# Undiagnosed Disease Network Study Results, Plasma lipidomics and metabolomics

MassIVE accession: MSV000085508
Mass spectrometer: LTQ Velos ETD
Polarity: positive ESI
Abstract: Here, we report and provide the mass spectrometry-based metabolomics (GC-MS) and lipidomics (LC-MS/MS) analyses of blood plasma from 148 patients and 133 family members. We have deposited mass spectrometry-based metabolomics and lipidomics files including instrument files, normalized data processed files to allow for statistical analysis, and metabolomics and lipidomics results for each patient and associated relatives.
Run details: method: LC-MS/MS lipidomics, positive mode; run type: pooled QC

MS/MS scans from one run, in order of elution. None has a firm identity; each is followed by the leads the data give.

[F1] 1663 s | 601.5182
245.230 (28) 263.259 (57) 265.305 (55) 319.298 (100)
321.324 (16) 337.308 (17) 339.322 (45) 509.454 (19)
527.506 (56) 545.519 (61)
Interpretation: Best ion formula, uncertain: C39H69O4+. Much of the strong signal is not assigned to this ion.

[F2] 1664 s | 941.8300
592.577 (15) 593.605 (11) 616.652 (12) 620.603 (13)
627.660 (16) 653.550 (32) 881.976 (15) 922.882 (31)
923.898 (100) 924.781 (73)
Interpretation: Best ion formula, uncertain: C59H109N2O6+. This ion alone may not settle the call.

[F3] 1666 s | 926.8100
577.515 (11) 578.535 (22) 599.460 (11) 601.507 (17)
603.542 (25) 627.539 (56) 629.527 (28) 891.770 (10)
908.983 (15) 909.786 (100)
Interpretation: Ion formula C59H106NO6+; adduct and structure open. The selected precursor is its M+2 isotope peak.

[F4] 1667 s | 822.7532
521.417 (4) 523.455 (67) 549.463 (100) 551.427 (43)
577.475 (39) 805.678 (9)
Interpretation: Best ion formula, uncertain: C51H100NO6+. This scan alone may not settle the call. Much of the strong signal is not assigned to this ion.

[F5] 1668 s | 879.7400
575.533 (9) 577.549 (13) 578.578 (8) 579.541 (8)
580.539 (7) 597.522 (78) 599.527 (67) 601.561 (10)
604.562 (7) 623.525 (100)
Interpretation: Best ion formula, uncertain: C55H100NaO6+. This scan alone may not settle the call.
Fragment ions: 597.522 C38H70NaO3+ | 599.527 C36H71O6+

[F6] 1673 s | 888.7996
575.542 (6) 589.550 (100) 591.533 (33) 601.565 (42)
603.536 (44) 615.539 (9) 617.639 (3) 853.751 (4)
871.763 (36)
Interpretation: Best ion formula, uncertain: C56H106NO6+.

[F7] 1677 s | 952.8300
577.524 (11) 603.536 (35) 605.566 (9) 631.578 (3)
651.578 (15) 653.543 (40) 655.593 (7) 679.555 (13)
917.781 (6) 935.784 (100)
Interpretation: Ion formula C61H110NO6+; adduct and structure open. This scan alone may not settle the call.

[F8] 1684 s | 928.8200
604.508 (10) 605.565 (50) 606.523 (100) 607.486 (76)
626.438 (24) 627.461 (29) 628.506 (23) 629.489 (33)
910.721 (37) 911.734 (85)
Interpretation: Best ion formula, uncertain: C59H108NO6+. The selected precursor is its M+2 isotope peak.

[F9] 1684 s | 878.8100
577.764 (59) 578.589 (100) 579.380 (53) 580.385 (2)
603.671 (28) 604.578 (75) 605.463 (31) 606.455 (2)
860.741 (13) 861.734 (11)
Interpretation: Best ion formula, uncertain: C55H106NO6+. The selected precursor is its M+2 isotope peak.

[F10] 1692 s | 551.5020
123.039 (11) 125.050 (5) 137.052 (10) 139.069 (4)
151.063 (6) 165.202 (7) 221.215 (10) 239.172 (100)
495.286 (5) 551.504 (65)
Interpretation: Ion formula C35H67O4+; adduct and structure open. This scan alone may not settle the call. Much of the strong signal is not assigned to this ion.

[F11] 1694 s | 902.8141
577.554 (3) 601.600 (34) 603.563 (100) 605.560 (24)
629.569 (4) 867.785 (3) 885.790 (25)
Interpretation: Ion formula C57H108NO6+; adduct and structure open. This scan alone may not settle the call.

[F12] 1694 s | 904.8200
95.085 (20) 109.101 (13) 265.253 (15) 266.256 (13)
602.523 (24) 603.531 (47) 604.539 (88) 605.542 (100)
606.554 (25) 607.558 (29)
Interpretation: Ion formula C57H108NO6+; adduct and structure open. The selected precursor is its M+2 isotope peak.

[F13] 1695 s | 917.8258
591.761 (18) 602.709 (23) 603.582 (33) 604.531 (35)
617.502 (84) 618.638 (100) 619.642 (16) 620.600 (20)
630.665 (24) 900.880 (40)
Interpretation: Best ion formula, uncertain: C57H109N2O6+. This ion alone may not settle the call.

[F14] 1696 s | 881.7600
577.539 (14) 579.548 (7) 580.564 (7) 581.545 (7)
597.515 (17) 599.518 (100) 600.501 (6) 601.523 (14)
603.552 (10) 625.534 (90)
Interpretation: Ion formula C55H102NaO6+; adduct and structure open. This scan alone may not settle the call.

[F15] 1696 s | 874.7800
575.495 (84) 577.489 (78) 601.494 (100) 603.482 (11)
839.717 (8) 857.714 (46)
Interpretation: Best ion formula, uncertain: C55H104NO6+. Much of the strong signal is not assigned to this ion.

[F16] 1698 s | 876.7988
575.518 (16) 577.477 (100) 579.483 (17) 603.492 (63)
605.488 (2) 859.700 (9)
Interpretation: Best ion formula, uncertain: C55H106NO6+. This scan alone may not settle the call. Much of the strong signal is not assigned to this ion.

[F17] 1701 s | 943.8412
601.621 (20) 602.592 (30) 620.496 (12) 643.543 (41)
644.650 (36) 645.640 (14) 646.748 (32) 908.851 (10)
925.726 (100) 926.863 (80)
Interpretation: Best ion formula, uncertain: C59H111N2O6+. This ion alone may not settle the call.

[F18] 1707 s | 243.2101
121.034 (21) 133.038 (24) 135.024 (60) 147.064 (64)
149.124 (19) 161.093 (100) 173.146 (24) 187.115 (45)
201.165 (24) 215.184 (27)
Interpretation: Ion formula C18H27+; adduct and structure open. This scan alone may not settle the call. Much of the strong signal is not assigned to this ion.

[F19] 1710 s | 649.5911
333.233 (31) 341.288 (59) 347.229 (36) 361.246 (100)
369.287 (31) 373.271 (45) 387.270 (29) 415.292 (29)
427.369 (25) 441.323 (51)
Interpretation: Best ion formula, uncertain: C45H77O2+. This scan alone may not settle the call. Much of the strong signal is not assigned to this ion.

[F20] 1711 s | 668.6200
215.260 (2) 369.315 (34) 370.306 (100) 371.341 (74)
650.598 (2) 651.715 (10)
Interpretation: Best ion formula, uncertain: C41H82NO5+. This scan alone may not settle the call.

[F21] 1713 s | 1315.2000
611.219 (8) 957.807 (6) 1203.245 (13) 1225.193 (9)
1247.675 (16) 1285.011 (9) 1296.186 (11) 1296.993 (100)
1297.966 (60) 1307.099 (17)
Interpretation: Ion formula C90H156NO4+; adduct and structure open. This ion alone may not settle the call. Much of the strong signal is not assigned to this ion.

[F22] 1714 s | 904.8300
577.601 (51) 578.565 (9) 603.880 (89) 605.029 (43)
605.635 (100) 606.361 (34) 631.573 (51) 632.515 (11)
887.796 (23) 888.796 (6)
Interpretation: Best ion formula, uncertain: C57H110NO6+.

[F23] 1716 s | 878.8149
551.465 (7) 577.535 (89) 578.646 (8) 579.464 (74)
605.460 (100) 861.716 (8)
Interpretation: Best ion formula, uncertain: C55H108NO6+. Much of the strong signal is not assigned to this ion.

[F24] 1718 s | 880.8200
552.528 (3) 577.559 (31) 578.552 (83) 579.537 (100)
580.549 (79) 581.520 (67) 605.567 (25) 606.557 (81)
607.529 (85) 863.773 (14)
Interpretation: Best ion formula, uncertain: C55H108NO6+. The selected precursor is its M+2 isotope peak.

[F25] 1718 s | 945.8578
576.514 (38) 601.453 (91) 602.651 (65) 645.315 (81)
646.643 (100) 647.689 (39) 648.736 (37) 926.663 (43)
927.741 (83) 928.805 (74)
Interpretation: Best ion formula, uncertain: C59H113N2O6+. This ion alone may not settle the call.

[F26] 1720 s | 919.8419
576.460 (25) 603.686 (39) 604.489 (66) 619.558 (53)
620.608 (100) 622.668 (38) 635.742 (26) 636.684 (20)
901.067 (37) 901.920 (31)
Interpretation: Best ion formula, uncertain: C57H111N2O6+. This ion alone may not settle the call.

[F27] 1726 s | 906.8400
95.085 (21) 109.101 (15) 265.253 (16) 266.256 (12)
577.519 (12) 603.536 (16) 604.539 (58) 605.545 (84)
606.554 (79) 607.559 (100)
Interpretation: Ion formula C57H110NO6+; adduct and structure open. The selected precursor is its M+2 isotope peak.

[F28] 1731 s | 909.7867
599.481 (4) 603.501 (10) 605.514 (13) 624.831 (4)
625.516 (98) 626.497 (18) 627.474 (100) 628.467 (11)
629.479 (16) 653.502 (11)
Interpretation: Ion formula C57H106NaO6+; adduct and structure open. This scan alone may not settle the call.

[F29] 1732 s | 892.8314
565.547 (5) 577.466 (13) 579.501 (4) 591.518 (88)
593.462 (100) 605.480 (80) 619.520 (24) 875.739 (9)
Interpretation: Ion formula C56H110NO6+; adduct and structure open. Much of the strong signal is not assigned to this ion.

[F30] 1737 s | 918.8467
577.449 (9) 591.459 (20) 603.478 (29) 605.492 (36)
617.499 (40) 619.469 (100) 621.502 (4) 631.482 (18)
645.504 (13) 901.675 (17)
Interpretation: Best ion formula, uncertain: C58H112NO6+. Much of the strong signal is not assigned to this ion.
